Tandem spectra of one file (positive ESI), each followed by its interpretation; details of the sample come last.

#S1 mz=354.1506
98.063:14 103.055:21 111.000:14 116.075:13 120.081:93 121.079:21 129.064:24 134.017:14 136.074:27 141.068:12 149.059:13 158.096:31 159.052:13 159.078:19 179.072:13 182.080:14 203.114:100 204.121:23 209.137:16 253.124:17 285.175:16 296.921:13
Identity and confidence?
By mass alone: 158.096 C11H12N+, 120.081 C8H10N+, 103.055 C8H7+. Commonly read as 120.081 (phenylalanine immonium), though other structures fit. No formula scored well. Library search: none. RT = 1.6 min

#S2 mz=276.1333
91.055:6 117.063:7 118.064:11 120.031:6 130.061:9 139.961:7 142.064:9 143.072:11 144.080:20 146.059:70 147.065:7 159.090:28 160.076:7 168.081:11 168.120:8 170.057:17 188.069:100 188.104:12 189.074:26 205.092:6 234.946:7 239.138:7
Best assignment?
Tentative formulas, best first: C14H18N3O3+ 0.67. Top candidate: [M+H]+ of C14H17N3O3. Assuming C14H18N3O3+: peaks explained: 188.069 C11H10NO2+, 168.081 C12H10N+, 159.090 C10H11N2+, 146.059 C9H8NO+, 144.080 C10H10N+, 142.064 C10H8N+, 118.064 C8H8N+. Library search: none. RT = 1.7 min

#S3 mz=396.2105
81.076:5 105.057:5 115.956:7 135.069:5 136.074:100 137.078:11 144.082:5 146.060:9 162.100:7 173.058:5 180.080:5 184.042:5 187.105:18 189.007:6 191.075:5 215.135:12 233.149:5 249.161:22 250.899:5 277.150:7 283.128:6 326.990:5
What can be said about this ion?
Tentative composition C19H30N3O6+. RT = 1.8 min.
Peaks:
  136.074: C8H10NO+
  146.060: C9H8NO+
  180.080: C13H10N+
  187.105: C8H15N2O3+
  233.149: C10H21N2O4+
  283.128: C13H19N2O5+
Candidates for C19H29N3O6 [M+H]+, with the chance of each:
  Tyr-Leu-Thr, CC(C)CC(NC(=O)C(N)Cc1ccc(O)cc1)C(=O)NC(C(=O)O)C(C)O, p=15%
  Tyr-Thr-Ile, CCC(C)C(NC(=O)C(NC(=O)C(N)Cc1ccc(O)cc1)C(C)O)C(=O)O, p=5%
  Tyr-Ile-Thr, CCC(C)C(NC(=O)C(N)Cc1ccc(O)cc1)C(=O)NC(C(=O)O)C(C)O, p=5%
  other, p=75%

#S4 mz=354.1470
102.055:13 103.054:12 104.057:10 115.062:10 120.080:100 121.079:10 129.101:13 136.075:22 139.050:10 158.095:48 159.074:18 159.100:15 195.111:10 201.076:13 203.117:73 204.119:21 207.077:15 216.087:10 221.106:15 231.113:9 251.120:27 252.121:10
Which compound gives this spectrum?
C16H24N3O4S+; most likely C16H23N3O4S as [M+H]+. No structure assigned. RT = 1.9 min.
Peaks:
  102.055: C4H8NO2+
  103.054: C8H7+
  120.080: C8H10N+
  121.079: C4H13N2S+
  129.101: C6H13N2O+
  136.075: C8H10NO+
  139.050: C6H7N2O2+
  158.095: C11H12N+
  195.111: C10H15N2O2+
  203.117: C12H15N2O+
  207.077: C7H15N2O3S+
  221.106: C15H13N2+
  231.113: C10H19N2O2S+
  251.120: C13H19N2OS+
Candidates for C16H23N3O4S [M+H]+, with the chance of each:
  Phe-Met-Gly, CSCCC(NC(=O)C(N)Cc1ccccc1)C(=O)NCC(=O)O, p=38%
  Met-Phe-Gly, CSCCC(N)C(=O)NC(Cc1ccccc1)C(=O)NCC(=O)O, p=17%
  Phe-Gly-Met, CSCCC(NC(=O)CNC(=O)C(N)Cc1ccccc1)C(=O)O, p=6%
  other, p=39%

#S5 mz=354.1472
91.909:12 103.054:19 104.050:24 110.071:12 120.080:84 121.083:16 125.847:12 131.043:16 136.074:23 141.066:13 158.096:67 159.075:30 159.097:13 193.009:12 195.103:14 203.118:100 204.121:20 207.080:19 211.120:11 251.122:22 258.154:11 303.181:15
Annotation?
Tentative composition C16H24N3O4S+. RT = 1.9 min.
Peaks:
  103.054: C8H7+
  110.071: C5H8N3+
  120.080: C8H10N+
  131.043: C4H7N2O3+
  136.074: C8H10NO+
  141.066: C6H9N2O2+
  158.096: C11H12N+
  159.075: C6H11N2O3+
  195.103: C8H19O3S+
  203.118: C12H15N2O+
  211.120: C11H17NO3+•
Candidates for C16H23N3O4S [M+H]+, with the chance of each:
  Phe-Met-Gly, CSCCC(NC(=O)C(N)Cc1ccccc1)C(=O)NCC(=O)O, p=22%
  Met-Phe-Gly, CSCCC(N)C(=O)NC(Cc1ccccc1)C(=O)NCC(=O)O, p=15%
  Gly-Met-Phe, CSCCC(NC(=O)CN)C(=O)NC(Cc1ccccc1)C(=O)O, p=4%
  Phe-Gly-Met, CSCCC(NC(=O)CNC(=O)C(N)Cc1ccccc1)C(=O)O, p=3%
  Met-Gly-Phe, CSCCC(N)C(=O)NCC(=O)NC(Cc1ccccc1)C(=O)O, p=3%
  other, p=53%

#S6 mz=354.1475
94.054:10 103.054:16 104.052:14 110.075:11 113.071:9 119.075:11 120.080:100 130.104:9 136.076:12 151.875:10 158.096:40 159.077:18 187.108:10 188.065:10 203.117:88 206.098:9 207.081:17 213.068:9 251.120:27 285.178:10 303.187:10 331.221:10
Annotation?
C16H24N3O4S+; most likely C16H23N3O4S as [M+H]+. No structure assigned. RT = 1.9 min.
Peaks:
  103.054: C8H7+
  104.052: C4H10NS+
  113.071: C5H9N2O+
  120.080: C8H10N+
  158.096: C11H12N+
  159.077: C6H11N2O3+
  188.065: C6H10N3O4+
  203.117: C12H15N2O+
  206.098: C12H16NS+
  207.081: C15H11O+
  213.068: C9H13N2O2S+
  251.120: C13H19N2OS+
Candidates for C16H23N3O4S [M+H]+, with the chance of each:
  Met-Phe-Gly, CSCCC(N)C(=O)NC(Cc1ccccc1)C(=O)NCC(=O)O, p=22%
  Phe-Met-Gly, CSCCC(NC(=O)C(N)Cc1ccccc1)C(=O)NCC(=O)O, p=20%
  Phe-Gly-Met, CSCCC(NC(=O)CNC(=O)C(N)Cc1ccccc1)C(=O)O, p=8%
  other, p=50%

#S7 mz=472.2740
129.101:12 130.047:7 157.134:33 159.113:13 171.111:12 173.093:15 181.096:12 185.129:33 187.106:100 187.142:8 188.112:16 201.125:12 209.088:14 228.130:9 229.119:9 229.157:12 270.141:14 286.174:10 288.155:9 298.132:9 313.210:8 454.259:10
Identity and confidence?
C21H38N5O7+; most likely C21H37N5O7 as [M+H]+. No structure assigned. Likely class: Polypeptides. This scan alone may not settle the call. RT = 2.0 min.
Peaks:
  129.101: C6H13N2O+
  171.111: C8H15N2O2+
  173.093: C10H11N3+•
  181.096: C9H13N2O2+
  187.106: C8H15N2O3+
  201.125: C14H17O+
  209.088: C5H13N4O5+
  228.130: C5H18N5O5+
  229.157: C16H21O+
  286.174: C13H24N3O4+
  313.210: C16H29N2O4+

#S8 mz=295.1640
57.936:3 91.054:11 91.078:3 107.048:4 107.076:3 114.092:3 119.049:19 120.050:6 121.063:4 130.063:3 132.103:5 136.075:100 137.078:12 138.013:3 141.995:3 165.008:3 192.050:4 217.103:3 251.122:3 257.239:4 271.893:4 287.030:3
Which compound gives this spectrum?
C15H23N2O4+; most likely C15H22N2O4 as [M+H]+. No structure assigned. This scan alone may not settle the call. RT = 2.0 min.
Peaks:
  91.054: C7H7+
  107.048: C7H7O+
  119.049: C8H7O+
  121.063: C8H9O+
  136.075: C8H10NO+

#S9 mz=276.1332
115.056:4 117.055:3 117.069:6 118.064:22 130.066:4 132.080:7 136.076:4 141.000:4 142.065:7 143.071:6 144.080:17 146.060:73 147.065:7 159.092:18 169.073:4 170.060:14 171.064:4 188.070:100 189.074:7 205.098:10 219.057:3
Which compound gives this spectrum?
[M+H]+ of C14H17N3O3; a weak lead is Alanyl-tryptophan, CC(N)C(=O)NC(Cc1c[nH]c2ccccc12)C(=O)O or something close to it. Likely class: Carboxylic acids and derivatives. RT = 2.0 min.
Peaks:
  117.069: C9H9+
  118.064: C8H8N+
  132.080: C9H10N+
  142.065: C10H8N+
  143.071: C7H11O3+
  144.080: C10H10N+
  146.060: C9H8NO+
  159.092: C10H11N2+
  170.060: C11H8NO+
  188.070: C11H10NO2+
  205.098: C11H13N2O2+
Candidates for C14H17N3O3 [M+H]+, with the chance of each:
  Alanyl-tryptophan, CC(N)C(=O)NC(Cc1c[nH]c2ccccc12)C(=O)O, p=70%
  other, p=30%

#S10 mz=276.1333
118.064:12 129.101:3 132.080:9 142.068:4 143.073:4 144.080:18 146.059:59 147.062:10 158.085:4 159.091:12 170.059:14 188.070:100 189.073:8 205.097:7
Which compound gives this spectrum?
[M+H]+ of C14H17N3O3; probably Alanyl-tryptophan, CC(N)C(=O)NC(Cc1c[nH]c2ccccc12)C(=O)O or a near isomer. Likely class: Carboxylic acids and derivatives. RT = 2.1 min.
Peaks:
  118.064: C8H8N+
  132.080: C9H10N+
  144.080: C10H10N+
  146.059: C9H8NO+
  159.091: C10H11N2+
  170.059: C11H8NO+
  188.070: C11H10NO2+
  205.097: C11H13N2O2+
Candidates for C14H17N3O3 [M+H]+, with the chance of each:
  Alanyl-tryptophan, CC(N)C(=O)NC(Cc1c[nH]c2ccccc12)C(=O)O, p=70%
  other, p=30%

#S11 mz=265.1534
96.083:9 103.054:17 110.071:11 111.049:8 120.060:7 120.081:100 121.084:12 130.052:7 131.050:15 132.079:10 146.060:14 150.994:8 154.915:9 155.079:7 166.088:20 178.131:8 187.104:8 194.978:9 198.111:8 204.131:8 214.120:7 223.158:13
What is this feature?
C14H21N2O3+; most likely C14H20N2O3 as [M+H]+. No structure assigned. Likely class: Carboxylic acids and derivatives. RT = 2.1 min.
Peaks:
  103.054: C8H7+
  120.081: C8H10N+
  146.060: C9H8NO+
  198.111: C10H16NO3+

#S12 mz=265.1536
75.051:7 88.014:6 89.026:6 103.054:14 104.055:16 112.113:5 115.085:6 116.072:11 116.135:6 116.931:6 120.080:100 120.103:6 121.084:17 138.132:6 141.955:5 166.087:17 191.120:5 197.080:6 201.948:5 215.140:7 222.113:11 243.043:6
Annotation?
C14H21N2O3+; most likely C14H20N2O3 as [M+H]+. No structure assigned. Likely class: Carboxylic acids and derivatives. RT = 2.1 min.
Peaks:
  103.054: C8H7+
  115.085: C5H11N2O+
  120.080: C8H10N+
Candidates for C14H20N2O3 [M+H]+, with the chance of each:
  2-(butylcarbamoylamino)-3-phenylpropanoic acid, CCCCNC(=O)NC(Cc1ccccc1)C(=O)O, p=14%
  Phenamide, CC(C)(N)CC(=O)NC(Cc1ccccc1)C(=O)O, p=4%
  other, p=82%

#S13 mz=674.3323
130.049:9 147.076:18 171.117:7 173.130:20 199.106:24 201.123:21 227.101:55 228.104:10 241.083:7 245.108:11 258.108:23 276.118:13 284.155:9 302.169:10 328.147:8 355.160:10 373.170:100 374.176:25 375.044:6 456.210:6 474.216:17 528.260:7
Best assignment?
By mass alone: 171.117 C13H15+, 130.049 C5H8NO3+. No formula scored well. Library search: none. RT = 2.1 min

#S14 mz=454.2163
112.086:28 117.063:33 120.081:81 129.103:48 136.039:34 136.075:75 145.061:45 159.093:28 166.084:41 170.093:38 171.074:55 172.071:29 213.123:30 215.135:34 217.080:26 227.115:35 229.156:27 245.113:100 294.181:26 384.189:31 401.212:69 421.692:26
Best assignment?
By mass alone: 120.081 C8H10N+. Commonly read as 120.081 (phenylalanine immonium), though other structures fit. No formula scored well. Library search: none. RT = 2.2 min

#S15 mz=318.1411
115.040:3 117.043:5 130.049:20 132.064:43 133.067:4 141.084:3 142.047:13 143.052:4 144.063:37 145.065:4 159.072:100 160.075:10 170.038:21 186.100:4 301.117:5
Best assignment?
By mass alone: 132.064 C5H10NO3+, 130.049 C5H8NO3+. No formula scored well. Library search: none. RT = 2.7 min

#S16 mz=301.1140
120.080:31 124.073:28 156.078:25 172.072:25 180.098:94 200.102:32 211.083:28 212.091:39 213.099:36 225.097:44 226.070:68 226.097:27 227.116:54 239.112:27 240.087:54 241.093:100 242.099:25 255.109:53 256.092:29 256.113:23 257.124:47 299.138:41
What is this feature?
Losses from the precursor: CO2 to 257.124, CH3NO to 256.092, CH2O2 to 255.109, C2H4O2 to 241.093. By mass alone: 120.080 C8H10N+. Commonly read as 120.080 (phenylalanine immonium), though other structures fit. Tentative formulas, best first: C11H17N4O6+ 0.22. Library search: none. RT = 2.9 min

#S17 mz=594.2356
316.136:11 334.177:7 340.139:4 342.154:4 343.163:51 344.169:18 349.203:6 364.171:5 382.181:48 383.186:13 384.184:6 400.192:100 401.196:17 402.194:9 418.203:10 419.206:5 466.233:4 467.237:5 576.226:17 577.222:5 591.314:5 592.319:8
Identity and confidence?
Losses from the precursor: H2O to 576.226. Tentative formulas, best first: C25H40NO15+ 0.59; C29H40NO10S+ 0.37. Assuming C25H40NO15+: main product ions: 576.226 C25H38NO14+, 419.206 C23H31O7+, 418.203 C19H32NO9+, 342.154 C16H24NO7+, 334.177 C22H24NO2+, 316.136 C14H22NO7+. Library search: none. RT = 3.2 min

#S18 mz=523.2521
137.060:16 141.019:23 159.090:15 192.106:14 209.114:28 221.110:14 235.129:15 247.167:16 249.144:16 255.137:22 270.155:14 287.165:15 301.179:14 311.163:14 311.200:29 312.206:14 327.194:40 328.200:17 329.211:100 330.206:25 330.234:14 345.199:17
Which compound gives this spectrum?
Tentative composition C27H39O10+. RT = 3.3 min.
Peaks:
  137.060: C8H9O2+
  141.019: C6H5O4+
  247.167: C16H23O2+
  255.137: C17H19O2+
  287.165: C18H23O3+
  301.179: C19H25O3+
  311.163: C20H23O3+
  311.200: C21H27O2+
  327.194: C21H27O3+
  329.211: C21H29O3+
  330.234: C25H30+•

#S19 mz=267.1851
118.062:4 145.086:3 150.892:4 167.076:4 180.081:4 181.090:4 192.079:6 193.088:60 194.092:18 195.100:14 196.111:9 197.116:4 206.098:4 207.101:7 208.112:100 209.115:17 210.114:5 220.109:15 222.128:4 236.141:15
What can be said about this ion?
Tentatively desipramine, CNCCCN1c2ccccc2CCc2ccccc21 (C18H22N2, [M+H]+). RT = 3.3 min.
Peaks:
  193.088: C14H11N+•
  196.111: C14H14N+
  208.112: C15H14N+
  236.141: C17H18N+
Candidates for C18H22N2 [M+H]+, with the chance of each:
  desipramine, CNCCCN1c2ccccc2CCc2ccccc21, p=65%
  3-(3,6-dimethylcarbazol-9-yl)-N-methylpropan-1-amine, CNCCCn1c2ccc(C)cc2c2cc(C)ccc21, p=3%
  other, p=32%

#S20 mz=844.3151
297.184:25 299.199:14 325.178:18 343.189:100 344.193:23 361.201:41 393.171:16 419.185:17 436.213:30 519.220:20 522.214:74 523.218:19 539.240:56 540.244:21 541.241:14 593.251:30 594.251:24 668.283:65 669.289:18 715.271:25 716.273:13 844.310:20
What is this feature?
Losses from the precursor: C5H7NO3 to 715.271, C6H8O6 to 668.283. No formula scored well. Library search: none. RT = 3.3 min

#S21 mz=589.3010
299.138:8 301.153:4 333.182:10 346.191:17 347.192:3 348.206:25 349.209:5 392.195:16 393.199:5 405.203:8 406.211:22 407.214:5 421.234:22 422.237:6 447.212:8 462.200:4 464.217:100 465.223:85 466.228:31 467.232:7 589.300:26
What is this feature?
C33H41N4O6+; most likely C33H40N4O6 as [M+H]+. No structure assigned. Likely class: Tetrapyrroles and derivatives. RT = 3.4 min.
Peaks:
  299.138: C17H19N2O3+
  301.153: C17H21N2O3+
  346.191: C22H24N3O+
  348.206: C22H26N3O+
  392.195: C23H26N3O3+
  447.212: C28H31O5+
  465.223: C28H33O6+
  589.300: precursor
Candidates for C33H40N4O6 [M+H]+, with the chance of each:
  CC=C1C(=CC2=NC(=Cc3[nH]c(CC4NC(=O)C(CC)=C4C)c(C)c3CCC(=O)O)C(CCC(=O)O)=C2C)NC(=O)C1C (in silico), p=13%
  other, p=87%

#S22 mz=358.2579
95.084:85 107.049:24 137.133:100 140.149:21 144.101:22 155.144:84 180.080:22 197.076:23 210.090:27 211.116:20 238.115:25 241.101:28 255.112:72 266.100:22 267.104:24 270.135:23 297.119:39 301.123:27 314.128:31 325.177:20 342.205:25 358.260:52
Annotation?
Tentative composition C19H36NO5+. Much of the strong signal is not assigned to this ion. RT = 3.4 min

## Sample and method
Organism: Homo sapiens
MS platform: maXis
Preparation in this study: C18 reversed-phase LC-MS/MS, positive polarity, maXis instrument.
Clinical group: inflammatory bowel disease
Material: stool
Method: C18 LC-MS/MS, positive mode, maXis
Title: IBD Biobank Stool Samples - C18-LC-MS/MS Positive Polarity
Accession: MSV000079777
